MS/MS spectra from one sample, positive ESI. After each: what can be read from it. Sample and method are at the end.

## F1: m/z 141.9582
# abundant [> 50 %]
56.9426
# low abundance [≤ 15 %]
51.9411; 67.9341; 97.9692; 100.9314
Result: Reads as inorganic or metal-containing ion.

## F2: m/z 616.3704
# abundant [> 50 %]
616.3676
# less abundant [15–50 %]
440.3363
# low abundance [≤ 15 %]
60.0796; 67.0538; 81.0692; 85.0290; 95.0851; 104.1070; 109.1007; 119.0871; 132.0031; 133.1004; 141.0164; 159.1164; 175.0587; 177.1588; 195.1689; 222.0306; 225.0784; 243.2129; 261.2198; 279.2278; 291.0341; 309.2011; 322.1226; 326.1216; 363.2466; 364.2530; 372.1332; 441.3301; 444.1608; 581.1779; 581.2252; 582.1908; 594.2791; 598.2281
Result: Neutral losses: C6H8O6 to 440.3363. By mass alone: 159.1164 C12H15+, 133.1004 C10H13+, 109.1007 C8H13+, 104.1070 C5H14NO+, 95.0851 C7H11+, 67.0538 C5H7+. No confident formula. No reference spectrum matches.

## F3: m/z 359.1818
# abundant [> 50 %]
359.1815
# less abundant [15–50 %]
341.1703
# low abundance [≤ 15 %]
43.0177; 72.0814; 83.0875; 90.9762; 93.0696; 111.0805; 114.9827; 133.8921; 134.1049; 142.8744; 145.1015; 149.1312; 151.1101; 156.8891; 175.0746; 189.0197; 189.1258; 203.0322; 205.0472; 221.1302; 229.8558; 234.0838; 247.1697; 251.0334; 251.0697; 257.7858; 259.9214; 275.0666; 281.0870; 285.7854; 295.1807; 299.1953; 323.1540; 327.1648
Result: Best ion formula, uncertain: C19H28NaO5+. This spectrum alone may not be enough to confirm it.

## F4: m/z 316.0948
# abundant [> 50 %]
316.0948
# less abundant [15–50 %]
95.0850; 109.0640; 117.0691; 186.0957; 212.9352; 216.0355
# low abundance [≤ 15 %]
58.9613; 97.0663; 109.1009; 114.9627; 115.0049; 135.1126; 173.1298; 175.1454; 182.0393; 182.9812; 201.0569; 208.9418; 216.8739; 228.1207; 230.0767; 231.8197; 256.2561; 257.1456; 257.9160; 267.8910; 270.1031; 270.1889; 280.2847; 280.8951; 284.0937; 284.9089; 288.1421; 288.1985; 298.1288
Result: By mass alone: 135.1126 C5H15N2O2+, 117.0691 C9H9+, 109.1009 C8H13+, 95.0850 C7H11+. No confident formula. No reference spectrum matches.

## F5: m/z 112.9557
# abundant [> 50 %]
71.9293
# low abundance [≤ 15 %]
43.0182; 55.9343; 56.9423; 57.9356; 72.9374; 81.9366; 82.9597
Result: Reads as inorganic or metal-containing ion.

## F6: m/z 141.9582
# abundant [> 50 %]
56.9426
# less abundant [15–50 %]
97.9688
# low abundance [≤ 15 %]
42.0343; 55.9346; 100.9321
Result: Reads as inorganic or metal-containing ion.

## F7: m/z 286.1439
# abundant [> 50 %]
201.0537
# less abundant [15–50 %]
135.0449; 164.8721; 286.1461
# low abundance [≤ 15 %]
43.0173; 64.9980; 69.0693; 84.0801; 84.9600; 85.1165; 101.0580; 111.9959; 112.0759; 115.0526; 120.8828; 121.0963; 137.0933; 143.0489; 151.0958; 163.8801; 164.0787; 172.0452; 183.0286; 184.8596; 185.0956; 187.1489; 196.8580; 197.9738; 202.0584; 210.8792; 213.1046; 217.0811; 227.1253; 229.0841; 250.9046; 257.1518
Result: [M+H]+ of C17H19NO3; best candidate, uncertain: Piperine, O=C(C=CC=Cc1ccc2c(c1)OCO2)N1CCCCC1. Class: Benzodioxoles.
Assigned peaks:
- 69.0693 C5H9+
- 84.0801 C5H10N+
- 112.0759 C6H10NO+
- 143.0489 C10H7O+
- 185.0956 C13H13O+
- 201.0537 C12H9O3+ loss of C5H11N
- 286.1461 C17H20NO3+ (precursor)
Possible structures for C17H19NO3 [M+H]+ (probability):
- Piperine, O=C(C=CC=Cc1ccc2c(c1)OCO2)N1CCCCC1: 56%
- CC1CCCN1C(=O)C=CC=Cc1ccc2c(c1)OCO2: 3%
- something else: 41%

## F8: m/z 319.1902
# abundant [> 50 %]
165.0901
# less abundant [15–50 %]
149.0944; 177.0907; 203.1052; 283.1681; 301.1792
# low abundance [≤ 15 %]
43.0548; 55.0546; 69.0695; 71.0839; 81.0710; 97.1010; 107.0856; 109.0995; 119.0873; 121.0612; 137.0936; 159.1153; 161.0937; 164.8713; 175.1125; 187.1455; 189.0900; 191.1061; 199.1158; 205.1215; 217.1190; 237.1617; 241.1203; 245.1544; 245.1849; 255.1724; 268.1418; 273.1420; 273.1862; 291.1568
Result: Ion C19H27O4+, likely [M+H]+ of C19H26O4; structure open.
Assigned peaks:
- 43.0548 C3H7+
- 55.0546 C4H7+
- 97.1010 C7H13+
- 107.0856 C8H11+
- 165.0901 C10H13O2+
- 177.0907 C11H13O2+
- 189.0900 C12H13O2+
- 191.1061 C12H15O2+
- 205.1215 C13H17O2+
- 283.1681 C19H23O2+ loss of 2 H2O
- 301.1792 C19H25O3+ loss of H2O
Possible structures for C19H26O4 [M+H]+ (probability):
- Cc1c(C)c2c(c(C)c1O)C=CC(C)(CCCC(C)C(=O)O)O2 (in silico): 12%
- something else: 88%

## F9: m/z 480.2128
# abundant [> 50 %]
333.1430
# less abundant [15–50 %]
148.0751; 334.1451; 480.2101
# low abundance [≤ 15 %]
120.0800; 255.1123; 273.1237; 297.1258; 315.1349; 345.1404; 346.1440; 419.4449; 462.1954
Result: Best ion formula, uncertain: C26H30N3O6+.
Assigned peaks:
- 120.0800 C8H10N+
- 148.0751 C9H10NO+
- 255.1123 C15H15N2O2+
- 273.1237 C15H17N2O3+
- 333.1430 C17H21N2O5+
- 480.2101 C26H30N3O6+ (precursor)

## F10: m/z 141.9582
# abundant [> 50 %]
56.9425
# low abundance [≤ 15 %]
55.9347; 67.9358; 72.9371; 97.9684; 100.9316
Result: Reads as inorganic or metal-containing ion.

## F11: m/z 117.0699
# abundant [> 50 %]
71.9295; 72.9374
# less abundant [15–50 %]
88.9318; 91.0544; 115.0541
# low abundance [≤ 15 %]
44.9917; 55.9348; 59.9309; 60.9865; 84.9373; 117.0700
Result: By mass alone: 115.0541 C9H7+, 91.0544 C7H7+. No confident formula. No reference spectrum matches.

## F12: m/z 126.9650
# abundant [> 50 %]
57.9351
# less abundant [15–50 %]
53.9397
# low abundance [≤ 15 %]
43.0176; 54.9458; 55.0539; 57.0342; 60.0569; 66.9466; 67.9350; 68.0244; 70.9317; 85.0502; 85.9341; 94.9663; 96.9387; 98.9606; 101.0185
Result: Reads as inorganic or metal-containing ion.

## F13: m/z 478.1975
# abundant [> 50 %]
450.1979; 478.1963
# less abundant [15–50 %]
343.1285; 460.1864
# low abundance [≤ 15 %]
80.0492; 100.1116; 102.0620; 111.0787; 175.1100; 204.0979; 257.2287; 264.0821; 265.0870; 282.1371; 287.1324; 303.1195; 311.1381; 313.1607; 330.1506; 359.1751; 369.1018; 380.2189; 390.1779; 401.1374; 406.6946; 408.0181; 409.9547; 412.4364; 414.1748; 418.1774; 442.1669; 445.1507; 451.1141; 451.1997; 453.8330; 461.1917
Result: Best ion formula, uncertain: C26H28N3O6+.

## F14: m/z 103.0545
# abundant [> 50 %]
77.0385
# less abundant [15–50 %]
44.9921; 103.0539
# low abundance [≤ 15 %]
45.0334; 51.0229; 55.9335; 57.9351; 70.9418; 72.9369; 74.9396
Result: Best ion formula, uncertain: C8H7+. This spectrum alone may not be enough to confirm it.
Assigned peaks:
- 51.0229 C4H3+ loss of C4H4
- 77.0385 C6H5+ loss of C2H2
- 103.0539 C8H7+ (precursor)

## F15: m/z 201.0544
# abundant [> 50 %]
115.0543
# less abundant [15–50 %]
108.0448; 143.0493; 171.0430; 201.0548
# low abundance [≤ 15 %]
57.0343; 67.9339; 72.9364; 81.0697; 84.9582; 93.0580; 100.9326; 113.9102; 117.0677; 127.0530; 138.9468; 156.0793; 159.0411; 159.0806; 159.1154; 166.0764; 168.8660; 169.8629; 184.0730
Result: Best ion formula, uncertain: C12H9O3+. This spectrum alone may not be enough to confirm it.
Assigned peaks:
- 115.0543 C9H7+ loss of C3H2O3
- 143.0493 C10H7O+ loss of C2H2O2
- 171.0430 C11H7O2+ loss of CH2O
- 201.0548 C12H9O3+ (precursor)
Possible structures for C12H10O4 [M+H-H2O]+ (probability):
- Piperic Acid, O=C(O)C=CC=Cc1ccc2c(c1)OCO2: 30%
- something else: 70%

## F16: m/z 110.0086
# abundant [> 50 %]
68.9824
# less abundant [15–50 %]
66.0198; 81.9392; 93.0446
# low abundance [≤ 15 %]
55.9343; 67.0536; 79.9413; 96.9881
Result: Reads as inorganic or metal-containing ion.

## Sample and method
Sample origin: Homo sapiens
Acquired on: 6545 Q-TOF LC/MS
Data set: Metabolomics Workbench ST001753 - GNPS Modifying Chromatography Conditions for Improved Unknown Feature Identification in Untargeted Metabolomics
Keywords: GNPS
Accession: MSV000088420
